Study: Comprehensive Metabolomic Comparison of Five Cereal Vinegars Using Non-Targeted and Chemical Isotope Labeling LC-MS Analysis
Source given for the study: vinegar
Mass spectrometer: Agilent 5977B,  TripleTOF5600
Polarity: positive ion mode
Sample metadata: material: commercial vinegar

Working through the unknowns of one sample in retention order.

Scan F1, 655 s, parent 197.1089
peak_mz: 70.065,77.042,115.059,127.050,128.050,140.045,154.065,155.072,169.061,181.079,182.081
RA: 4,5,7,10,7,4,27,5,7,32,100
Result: Fragments with one fitting formula: 128.050 C9H6N+.

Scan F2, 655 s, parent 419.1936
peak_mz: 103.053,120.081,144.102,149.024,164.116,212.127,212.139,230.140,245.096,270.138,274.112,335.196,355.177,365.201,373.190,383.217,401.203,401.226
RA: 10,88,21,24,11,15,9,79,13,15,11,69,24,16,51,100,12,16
ion: C8H7+,C8H10N+,C7H14NO2+,C8H5O3+,-,-,C10H18N3O2+,C11H20NO4+,C18H13O+,C16H18N2O2+•,C18H14N2O+•,C18H27N2O4+,C19H23N4O3+,-,C19H25N4O4+,-,-,-
Result: Ion formula probably C20H27N4O6+. A better scan would help confirm this.

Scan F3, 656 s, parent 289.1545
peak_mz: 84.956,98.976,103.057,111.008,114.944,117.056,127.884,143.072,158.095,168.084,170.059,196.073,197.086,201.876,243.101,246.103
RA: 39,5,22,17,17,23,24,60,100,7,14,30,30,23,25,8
ion: -,-,-,C5H3O3+,-,C5H9O3+,-,C10H9N+•,-,-,C11H8NO+,-,-,-,C15H15O3+,-
Result: Ion C16H21N2O3+, likely [M+H]+ of C16H20N2O3; structure open.

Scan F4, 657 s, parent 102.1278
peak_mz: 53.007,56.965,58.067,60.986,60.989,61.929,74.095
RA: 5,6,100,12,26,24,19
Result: Ion formula probably C6H16N+. The call may need more than this one scan. Some main peaks are unassigned, so the spectrum may be mixed.

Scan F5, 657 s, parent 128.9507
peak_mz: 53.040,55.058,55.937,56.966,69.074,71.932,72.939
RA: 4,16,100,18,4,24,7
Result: Likely inorganic or metal-containing ion.

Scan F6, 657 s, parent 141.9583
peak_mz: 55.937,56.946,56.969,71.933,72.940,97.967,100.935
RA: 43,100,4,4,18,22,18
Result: Likely inorganic or metal-containing ion.

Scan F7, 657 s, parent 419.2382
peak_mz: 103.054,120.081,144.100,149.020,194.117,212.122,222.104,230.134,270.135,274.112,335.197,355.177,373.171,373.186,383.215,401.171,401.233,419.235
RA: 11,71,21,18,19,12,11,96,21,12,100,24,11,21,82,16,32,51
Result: Fragments with one fitting formula: 120.081 C8H10N+, 103.054 C8H7+.

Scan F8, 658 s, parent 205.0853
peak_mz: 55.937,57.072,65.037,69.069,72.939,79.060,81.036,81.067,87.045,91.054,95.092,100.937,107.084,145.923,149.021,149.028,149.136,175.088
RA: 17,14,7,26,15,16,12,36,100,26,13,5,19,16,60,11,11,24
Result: Ion formula probably C12H13O3+. The call may need more than this one scan. Some main peaks are unassigned, so the spectrum may be mixed.
